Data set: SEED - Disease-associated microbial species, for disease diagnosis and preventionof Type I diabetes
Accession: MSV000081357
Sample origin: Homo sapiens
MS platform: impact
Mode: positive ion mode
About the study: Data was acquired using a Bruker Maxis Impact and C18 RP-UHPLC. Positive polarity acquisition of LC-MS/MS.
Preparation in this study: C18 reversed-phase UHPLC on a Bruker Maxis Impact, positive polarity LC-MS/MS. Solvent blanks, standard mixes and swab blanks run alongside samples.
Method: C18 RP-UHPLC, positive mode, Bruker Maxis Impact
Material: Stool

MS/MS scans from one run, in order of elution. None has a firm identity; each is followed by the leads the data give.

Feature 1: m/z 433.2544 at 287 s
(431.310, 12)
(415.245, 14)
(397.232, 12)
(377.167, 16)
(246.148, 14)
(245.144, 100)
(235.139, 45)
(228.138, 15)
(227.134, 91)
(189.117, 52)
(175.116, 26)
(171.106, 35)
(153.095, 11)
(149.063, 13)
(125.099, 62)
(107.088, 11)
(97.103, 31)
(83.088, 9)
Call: Losses from the precursor: H2O to 415.245, 2 H2O to 397.232.

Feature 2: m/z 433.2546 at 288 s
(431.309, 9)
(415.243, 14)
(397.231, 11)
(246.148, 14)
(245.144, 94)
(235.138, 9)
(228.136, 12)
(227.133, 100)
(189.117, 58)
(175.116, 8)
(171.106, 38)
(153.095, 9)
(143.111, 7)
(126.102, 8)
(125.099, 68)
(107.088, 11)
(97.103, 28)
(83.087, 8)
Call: Losses from the precursor: H2O to 415.243, 2 H2O to 397.231.

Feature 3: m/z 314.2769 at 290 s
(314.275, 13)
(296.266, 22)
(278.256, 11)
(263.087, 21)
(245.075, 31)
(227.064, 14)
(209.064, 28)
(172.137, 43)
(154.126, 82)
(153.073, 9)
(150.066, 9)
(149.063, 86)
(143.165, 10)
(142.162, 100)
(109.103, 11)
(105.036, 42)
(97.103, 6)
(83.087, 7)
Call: Losses from the precursor: H2O to 296.266, 2 H2O to 278.256. Low-mass fragments fit 83.087 C6H11+.

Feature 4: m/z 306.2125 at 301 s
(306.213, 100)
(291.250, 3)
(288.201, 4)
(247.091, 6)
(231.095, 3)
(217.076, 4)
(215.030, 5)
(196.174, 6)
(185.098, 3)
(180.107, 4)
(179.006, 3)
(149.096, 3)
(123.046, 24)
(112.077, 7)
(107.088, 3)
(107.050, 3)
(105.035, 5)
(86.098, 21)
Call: Losses from the precursor: H2O to 288.201. Low-mass fragments fit 86.098 C5H12N+. Possible markers: 86.098 (leucine or isoleucine immonium).

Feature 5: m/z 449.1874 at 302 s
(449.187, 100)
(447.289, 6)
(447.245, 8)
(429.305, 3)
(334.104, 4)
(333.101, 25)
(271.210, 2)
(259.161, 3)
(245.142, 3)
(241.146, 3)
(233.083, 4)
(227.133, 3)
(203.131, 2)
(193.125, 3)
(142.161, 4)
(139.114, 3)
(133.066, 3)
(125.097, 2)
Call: Unknown.

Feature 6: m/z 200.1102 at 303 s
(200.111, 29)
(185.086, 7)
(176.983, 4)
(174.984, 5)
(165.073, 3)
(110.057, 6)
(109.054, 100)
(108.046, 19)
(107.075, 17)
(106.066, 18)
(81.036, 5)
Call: Tentative formulas, best first: C10H18NOS+, score 0.78. If C10H18NOS+: assigned ions: 108.046 C3H10NOS+, 106.066 C7H8N+.

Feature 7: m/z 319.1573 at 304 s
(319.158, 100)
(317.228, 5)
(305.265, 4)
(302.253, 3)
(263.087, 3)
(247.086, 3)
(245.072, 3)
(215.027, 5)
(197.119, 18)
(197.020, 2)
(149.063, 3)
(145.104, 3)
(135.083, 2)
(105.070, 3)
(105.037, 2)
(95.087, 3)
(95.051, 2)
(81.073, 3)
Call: Low-mass fragments fit 95.087 C7H11+.

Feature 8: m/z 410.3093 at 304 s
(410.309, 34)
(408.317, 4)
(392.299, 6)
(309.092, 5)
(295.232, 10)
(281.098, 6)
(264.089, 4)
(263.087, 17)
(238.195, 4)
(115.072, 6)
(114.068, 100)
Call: Tentative formulas, best first: C24H44NO2S+, score 0.54; C27H40NO2+, score 0.45. Top candidate: [M+H]+ of C24H43NO2S.

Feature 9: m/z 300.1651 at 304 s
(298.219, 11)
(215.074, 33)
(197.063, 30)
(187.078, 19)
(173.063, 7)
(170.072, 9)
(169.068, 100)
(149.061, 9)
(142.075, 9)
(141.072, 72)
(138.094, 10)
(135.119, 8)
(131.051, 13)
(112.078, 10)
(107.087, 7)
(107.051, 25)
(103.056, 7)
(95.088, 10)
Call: Tentative formulas, best first: C15H26NO3S+, score 0.16. Low-mass fragments fit 107.087 C8H11+.

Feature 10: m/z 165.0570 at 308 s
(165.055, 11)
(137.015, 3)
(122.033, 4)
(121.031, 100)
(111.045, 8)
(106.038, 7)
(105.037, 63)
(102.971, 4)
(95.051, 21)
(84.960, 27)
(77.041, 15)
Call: Tentative formulas, best first: C6H13O3S+, score 0.55. Top candidate: [M+H]+ of C6H12O3S. If C6H13O3S+: peaks explained: 121.031 C4H9O2S+, 111.045 C6H7O2+, 105.037 C4H9OS+, 95.051 C6H7O+, 77.041 C3H9S+.

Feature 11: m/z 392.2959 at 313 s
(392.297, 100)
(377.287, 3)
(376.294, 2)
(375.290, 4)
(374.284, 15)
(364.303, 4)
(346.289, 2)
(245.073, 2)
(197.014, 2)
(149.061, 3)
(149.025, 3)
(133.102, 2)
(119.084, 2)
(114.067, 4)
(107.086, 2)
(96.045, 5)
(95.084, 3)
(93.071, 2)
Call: Losses from the precursor: H2O to 374.284, CH2O2 to 346.289. Low-mass fragments fit 107.086 C8H11+, 93.071 C7H9+.

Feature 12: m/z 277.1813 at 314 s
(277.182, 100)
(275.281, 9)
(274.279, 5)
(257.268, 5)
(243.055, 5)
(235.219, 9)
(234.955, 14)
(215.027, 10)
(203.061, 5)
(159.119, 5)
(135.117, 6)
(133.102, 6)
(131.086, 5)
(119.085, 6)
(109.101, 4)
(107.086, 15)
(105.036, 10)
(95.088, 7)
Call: Ion formula probably C17H25O3+.

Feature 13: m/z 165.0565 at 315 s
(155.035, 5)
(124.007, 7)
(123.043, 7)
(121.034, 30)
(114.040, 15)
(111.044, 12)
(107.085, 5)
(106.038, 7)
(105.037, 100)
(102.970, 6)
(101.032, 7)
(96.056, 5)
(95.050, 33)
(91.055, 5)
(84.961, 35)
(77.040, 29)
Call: Ion formula probably C9H9O3+. This scan alone may not settle the call. Some main peaks are unassigned, so the spectrum may be mixed.

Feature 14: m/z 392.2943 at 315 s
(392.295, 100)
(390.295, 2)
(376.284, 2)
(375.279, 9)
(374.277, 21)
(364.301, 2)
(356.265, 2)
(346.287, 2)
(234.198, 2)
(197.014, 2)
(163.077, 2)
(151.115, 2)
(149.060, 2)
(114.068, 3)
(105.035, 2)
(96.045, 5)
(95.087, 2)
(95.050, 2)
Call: Losses from the precursor: CH2O2 to 346.287.

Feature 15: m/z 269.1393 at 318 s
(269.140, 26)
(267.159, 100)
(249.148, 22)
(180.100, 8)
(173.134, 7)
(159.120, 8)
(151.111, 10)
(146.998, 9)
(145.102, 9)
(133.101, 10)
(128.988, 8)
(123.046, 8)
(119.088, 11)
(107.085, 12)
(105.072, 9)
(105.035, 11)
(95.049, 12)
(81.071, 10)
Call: Ion formula probably C14H21O5+. This scan alone may not settle the call. Some main peaks are unassigned, so the spectrum may be mixed.

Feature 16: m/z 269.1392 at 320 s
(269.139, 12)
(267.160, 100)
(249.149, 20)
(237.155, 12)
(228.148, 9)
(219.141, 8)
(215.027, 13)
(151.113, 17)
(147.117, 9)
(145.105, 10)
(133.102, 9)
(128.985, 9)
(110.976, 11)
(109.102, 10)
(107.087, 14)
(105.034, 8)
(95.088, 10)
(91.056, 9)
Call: Ion formula C14H21O5+; adduct and structure open. This scan alone may not settle the call. Some main peaks are unassigned, so the spectrum may be mixed.

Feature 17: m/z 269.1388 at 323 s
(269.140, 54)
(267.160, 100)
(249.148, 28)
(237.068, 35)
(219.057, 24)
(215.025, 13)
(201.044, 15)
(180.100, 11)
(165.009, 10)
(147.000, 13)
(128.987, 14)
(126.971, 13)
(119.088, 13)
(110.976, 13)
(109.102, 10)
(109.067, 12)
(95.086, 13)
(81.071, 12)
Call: Probably not a sample metabolite as such: calcium adduct ion, CaC11H26O3Na+. Estimated probability 0.62.

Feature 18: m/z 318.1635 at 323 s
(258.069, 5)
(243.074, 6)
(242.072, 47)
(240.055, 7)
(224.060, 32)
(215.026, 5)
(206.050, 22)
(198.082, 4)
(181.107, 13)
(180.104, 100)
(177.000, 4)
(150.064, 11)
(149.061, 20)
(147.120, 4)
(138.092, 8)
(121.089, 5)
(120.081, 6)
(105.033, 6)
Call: Ion formula probably C13H24N3O6+. This spectrum alone may not be enough to confirm it. Estimated probability 0.56.
Ranked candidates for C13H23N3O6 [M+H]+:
Ile-Asp-Ala, CCC(C)C(N)C(=O)NC(CC(=O)O)C(=O)NC(C)C(=O)O, p=16%
Leu-Asp-Ala, CC(C)CC(N)C(=O)NC(CC(=O)O)C(=O)NC(C)C(=O)O, p=6%
not listed, p=78%
Annotated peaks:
180.104 = C10H14NO2+
149.061 = C9H9O2+
138.092 = C8H12NO+
120.081 = C8H10N+
105.033 = C7H5O+

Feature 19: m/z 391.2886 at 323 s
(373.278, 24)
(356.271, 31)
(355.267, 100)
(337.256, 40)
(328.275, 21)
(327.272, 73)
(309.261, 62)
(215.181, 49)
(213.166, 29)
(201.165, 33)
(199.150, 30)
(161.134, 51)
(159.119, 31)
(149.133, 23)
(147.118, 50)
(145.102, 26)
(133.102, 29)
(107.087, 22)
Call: C24H39O4+; most likely C24H38O4 as [M+H]+. No structure assigned. Class: Steroids and steroid derivatives. Estimated probability 0.84.
Ranked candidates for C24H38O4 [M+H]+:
3alpha,12beta-Dihydroxy-5beta-chol-9(11)-en-24-oic Acid, CC(CCC(=O)O)C1CCC2C3CCC4CC(O)CCC4(C)C3=CC(O)C12C, p=30%
7beta-Hydroxy-12-oxo-5beta-cholan-24-oic Acid, CC(CCC(=O)O)C1CCC2C3C(O)CC4CCCCC4(C)C3CC(=O)C12C, p=8%
3a,7k-chenodeoxy-cholic-acid, CC(CCC(=O)O)C1CCC2C3C(=O)CC4CC(O)CCC4(C)C3CCC12C, p=5%
CC(CC(O)C(=O)O)C1CCC2C3CCC4CCCCC4(C)C3CC(=O)C12C, p=4%
not listed, p=53%
Annotated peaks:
355.267 = C24H35O2+ (loss of 2 H2O)
337.256 = C24H33O+ (loss of 3 H2O)
215.181 = C16H23+
213.166 = C16H21+
201.165 = C15H21+
199.150 = C15H19+
161.134 = C12H17+
149.133 = C11H17+
147.118 = C11H15+
145.102 = C11H13+
133.102 = C10H13+
107.087 = C8H11+

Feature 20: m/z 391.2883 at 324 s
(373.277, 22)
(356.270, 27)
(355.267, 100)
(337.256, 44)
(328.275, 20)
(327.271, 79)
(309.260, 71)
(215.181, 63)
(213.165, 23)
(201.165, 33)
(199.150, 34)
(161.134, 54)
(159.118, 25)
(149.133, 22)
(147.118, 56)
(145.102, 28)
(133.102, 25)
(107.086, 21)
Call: C24H39O4+; most likely C24H38O4 as [M+H]+. No structure assigned. Class: Steroids and steroid derivatives. Estimated probability 0.84.
Ranked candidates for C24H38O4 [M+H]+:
3alpha,12beta-Dihydroxy-5beta-chol-9(11)-en-24-oic Acid, CC(CCC(=O)O)C1CCC2C3CCC4CC(O)CCC4(C)C3=CC(O)C12C, p=30%
7beta-Hydroxy-12-oxo-5beta-cholan-24-oic Acid, CC(CCC(=O)O)C1CCC2C3C(O)CC4CCCCC4(C)C3CC(=O)C12C, p=8%
3a,7k-chenodeoxy-cholic-acid, CC(CCC(=O)O)C1CCC2C3C(=O)CC4CC(O)CCC4(C)C3CCC12C, p=5%
CC(CC(O)C(=O)O)C1CCC2C3CCC4CCCCC4(C)C3CC(=O)C12C, p=4%
not listed, p=53%
Annotated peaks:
373.277 = C24H37O3+ (loss of H2O)
355.267 = C24H35O2+ (loss of 2 H2O)
327.271 = C23H35O+ (loss of CH2O2 + H2O)
309.260 = C23H33+ (loss of CH6O4)
215.181 = C16H23+
213.165 = C16H21+
201.165 = C15H21+
199.150 = C15H19+
161.134 = C12H17+
159.118 = C12H15+
149.133 = C11H17+
147.118 = C11H15+
145.102 = C11H13+
133.102 = C10H13+
107.086 = C8H11+

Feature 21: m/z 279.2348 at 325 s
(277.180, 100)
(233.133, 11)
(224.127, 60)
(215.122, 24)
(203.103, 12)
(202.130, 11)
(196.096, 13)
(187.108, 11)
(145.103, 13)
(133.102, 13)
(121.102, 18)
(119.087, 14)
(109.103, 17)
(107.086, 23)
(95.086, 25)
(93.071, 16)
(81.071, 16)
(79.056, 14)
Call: Ion formula C18H31O2+; adduct and structure open. This scan alone may not settle the call. Some main peaks are unassigned, so the spectrum may be mixed.

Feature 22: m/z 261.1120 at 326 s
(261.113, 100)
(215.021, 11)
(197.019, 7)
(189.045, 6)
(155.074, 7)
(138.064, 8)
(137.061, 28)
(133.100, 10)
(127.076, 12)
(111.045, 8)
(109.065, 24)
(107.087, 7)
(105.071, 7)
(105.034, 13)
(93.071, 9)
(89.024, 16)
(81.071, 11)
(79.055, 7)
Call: Ion formula probably C15H17O4+. Estimated probability 0.54.
Annotated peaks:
261.113 = C15H17O4+ precursor
137.061 = C8H9O2+
133.100 = C10H13+
127.076 = C7H11O2+
111.045 = C6H7O2+
109.065 = C7H9O+
107.087 = C8H11+
105.071 = C8H9+
105.034 = C7H5O+
93.071 = C7H9+
89.024 = C3H5O3+
81.071 = C6H9+
79.055 = C6H7+

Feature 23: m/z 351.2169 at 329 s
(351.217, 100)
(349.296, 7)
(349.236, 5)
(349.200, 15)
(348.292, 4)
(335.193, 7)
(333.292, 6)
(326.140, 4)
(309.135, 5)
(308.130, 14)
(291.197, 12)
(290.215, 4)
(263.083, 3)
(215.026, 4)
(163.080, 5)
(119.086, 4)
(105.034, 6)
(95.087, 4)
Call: Ion formula probably C20H31O5+.

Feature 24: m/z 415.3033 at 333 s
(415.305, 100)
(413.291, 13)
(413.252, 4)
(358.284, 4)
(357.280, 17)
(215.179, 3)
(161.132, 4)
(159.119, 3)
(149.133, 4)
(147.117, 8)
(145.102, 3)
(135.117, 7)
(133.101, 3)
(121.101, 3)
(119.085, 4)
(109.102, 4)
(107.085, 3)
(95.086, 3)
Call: Low-mass fragments fit 135.117 C10H15+, 109.102 C8H13+, 95.086 C7H11+.

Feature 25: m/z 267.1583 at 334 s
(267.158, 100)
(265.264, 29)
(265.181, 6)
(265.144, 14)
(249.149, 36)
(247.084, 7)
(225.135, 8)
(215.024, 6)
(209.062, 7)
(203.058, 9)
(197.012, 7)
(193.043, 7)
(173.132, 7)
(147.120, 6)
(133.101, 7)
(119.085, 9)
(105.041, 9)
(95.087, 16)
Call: C15H23O4+; most likely C15H22O4 as [M+H]+. No structure assigned.
